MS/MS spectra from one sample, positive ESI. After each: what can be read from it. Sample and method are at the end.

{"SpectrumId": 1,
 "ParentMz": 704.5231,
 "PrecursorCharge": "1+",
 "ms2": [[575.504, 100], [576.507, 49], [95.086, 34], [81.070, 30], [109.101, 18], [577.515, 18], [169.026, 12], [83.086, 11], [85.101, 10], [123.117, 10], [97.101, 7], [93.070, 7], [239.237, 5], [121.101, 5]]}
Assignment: Likely formula C38H71O8P ([M+NH4]+, ion C38H75NO8P+). It comes off at 5.6 min.
Peak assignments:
  81.070 = C6H9+
  83.086 = C6H11+
  85.101 = C6H13+
  93.070 = C7H9+
  95.086 = C7H11+
  97.101 = C7H13+
  109.101 = C8H13+
  121.101 = C9H13+
  123.117 = C9H15+
  169.026 = C4H10O5P+
  239.237 = C16H31O+
  575.504 = C37H67O4+
Ranked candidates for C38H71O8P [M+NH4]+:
  0.30 CCCCCC=CCC=CCCCCCCCC(=O)OC(COC(=O)CCCCCCCCCCCCCCC)COP(=O)(O)OC
  0.04 CCCCCC=CCC=CCCCCCCCC(=O)OCC(COP(=O)(O)OC)OC(=O)CCCCCCCCCCCCCCC (in silico)
  0.66 other

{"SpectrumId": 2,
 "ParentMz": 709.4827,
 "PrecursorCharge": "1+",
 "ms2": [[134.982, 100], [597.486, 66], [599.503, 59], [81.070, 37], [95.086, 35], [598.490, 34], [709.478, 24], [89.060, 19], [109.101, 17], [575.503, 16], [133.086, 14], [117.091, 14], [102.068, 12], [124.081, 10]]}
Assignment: Ion formula probably C40H70O8P+. This scan alone may not settle the call. It comes off at 5.6 min.
Peak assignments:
  81.070 = C6H9+
  95.086 = C7H11+
  109.101 = C8H13+
  117.091 = C6H13O2+
  575.503 = C37H67O4+
  599.503 = C39H67O4+
  709.478 = precursor

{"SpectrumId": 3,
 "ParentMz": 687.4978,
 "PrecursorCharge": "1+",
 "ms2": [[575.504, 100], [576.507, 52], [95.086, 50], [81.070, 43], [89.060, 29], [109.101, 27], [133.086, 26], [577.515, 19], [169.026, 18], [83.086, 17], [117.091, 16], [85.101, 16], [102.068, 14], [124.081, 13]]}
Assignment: Likely formula C38H71O8P ([M+H]+, ion C38H72O8P+). It comes off at 5.6 min.
Peak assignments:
  81.070 = C6H9+
  83.086 = C6H11+
  85.101 = C6H13+
  95.086 = C7H11+
  109.101 = C8H13+
  117.091 = C6H13O2+
  169.026 = C4H10O5P+
  575.504 = C37H67O4+
Ranked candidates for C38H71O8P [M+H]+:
  0.21 CCCCCC=CCC=CCCCCCCCC(=O)OC(COC(=O)CCCCCCCCCCCCCCC)COP(=O)(O)OC
  0.05 CCCCCCCC=CCCCCCCCC(=O)OCC(COP(=O)(O)OC)OC(=O)CCCCCCCC=CCCCCCCC
  0.74 other

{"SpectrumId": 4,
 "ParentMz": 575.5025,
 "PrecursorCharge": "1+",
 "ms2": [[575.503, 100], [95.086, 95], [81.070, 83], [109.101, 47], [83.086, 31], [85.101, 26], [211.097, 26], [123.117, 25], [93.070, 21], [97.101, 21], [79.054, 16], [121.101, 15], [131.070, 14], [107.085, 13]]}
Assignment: Likely formula C37H68O5 ([M+H-H2O]+, ion C37H67O4+). It comes off at 5.6 min.
Peak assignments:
  79.054 = C6H7+
  81.070 = C6H9+
  83.086 = C6H11+
  85.101 = C6H13+
  93.070 = C7H9+
  95.086 = C7H11+
  97.101 = C7H13+
  107.085 = C8H11+
  109.101 = C8H13+
  121.101 = C9H13+
  123.117 = C9H15+
  131.070 = C6H11O3+
  211.097 = C11H15O4+
  575.503 = precursor

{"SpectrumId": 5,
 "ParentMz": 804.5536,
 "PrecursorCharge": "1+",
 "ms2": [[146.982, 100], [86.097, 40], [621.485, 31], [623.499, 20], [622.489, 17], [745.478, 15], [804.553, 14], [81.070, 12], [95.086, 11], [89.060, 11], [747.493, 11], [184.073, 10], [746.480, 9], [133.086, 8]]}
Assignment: Tentatively the lipid PC 36:4 (C44H80NO8P, [M+Na]+). It comes off at 5.7 min.
Peak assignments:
  81.070 = C6H9+
  86.097 = C5H12N+
  95.086 = C7H11+
  146.982 = C2H5NaO4P+
  745.478 = C41H71NaO8P+ (loss of C3H9N)
  747.493 = C41H73NaO8P+ (loss of C3H7N)
  804.553 = precursor

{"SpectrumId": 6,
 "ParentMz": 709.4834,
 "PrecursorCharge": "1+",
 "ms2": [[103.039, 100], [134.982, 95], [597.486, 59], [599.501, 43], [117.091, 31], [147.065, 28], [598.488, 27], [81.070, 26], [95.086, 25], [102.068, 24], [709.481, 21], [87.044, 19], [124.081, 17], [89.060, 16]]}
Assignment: Ion formula probably C40H70O8P+. This scan alone may not settle the call. It comes off at 5.7 min.
Peak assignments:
  81.070 = C6H9+
  87.044 = C4H7O2+
  95.086 = C7H11+
  103.039 = C4H7O3+
  117.091 = C6H13O2+
  147.065 = C6H11O4+
  599.501 = C39H67O4+
  709.481 = precursor
Ranked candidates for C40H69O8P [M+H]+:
  0.11 CCC=CCC=CCC=CCCCCCCCC(=O)OC(COC(=O)CCCCCCCC=CCC=CCCCCC)COP(=O)(O)OC
  0.89 other

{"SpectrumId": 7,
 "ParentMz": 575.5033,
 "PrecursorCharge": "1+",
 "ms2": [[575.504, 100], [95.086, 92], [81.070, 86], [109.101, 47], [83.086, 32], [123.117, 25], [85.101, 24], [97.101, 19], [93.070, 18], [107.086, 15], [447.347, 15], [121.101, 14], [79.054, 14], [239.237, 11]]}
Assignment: Ion formula probably C37H67O4+. The call may need more than this one scan. It comes off at 5.7 min.
Peak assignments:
  79.054 = C6H7+
  81.070 = C6H9+
  83.086 = C6H11+
  85.101 = C6H13+
  93.070 = C7H9+
  95.086 = C7H11+
  97.101 = C7H13+
  107.086 = C8H11+
  109.101 = C8H13+
  121.101 = C9H13+
  123.117 = C9H15+
  239.237 = C16H31O+
  447.347 = C28H47O4+
  575.504 = precursor

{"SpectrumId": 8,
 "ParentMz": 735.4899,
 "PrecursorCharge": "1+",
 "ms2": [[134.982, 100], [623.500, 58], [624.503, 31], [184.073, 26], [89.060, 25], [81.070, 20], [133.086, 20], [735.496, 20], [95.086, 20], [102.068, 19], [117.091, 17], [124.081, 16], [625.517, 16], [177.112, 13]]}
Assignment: By mass alone: 133.086 C6H13O3+, 117.091 C6H13O2+, 95.086 C7H11+, 89.060 C4H9O2+, 81.070 C6H9+. Often a marker: 133.086 (polyethylene glycol unit), 89.060 (polyethylene glycol unit); isomers are possible. It comes off at 5.7 min.

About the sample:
Organism: Zea mays
Acquired on: Q-Exactive
Preparation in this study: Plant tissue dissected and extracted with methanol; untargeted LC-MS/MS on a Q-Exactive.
Material: corn plant tissue
Treatment: untreated control
Extract: methanol
Study: Corn-Bacillus Interaction V
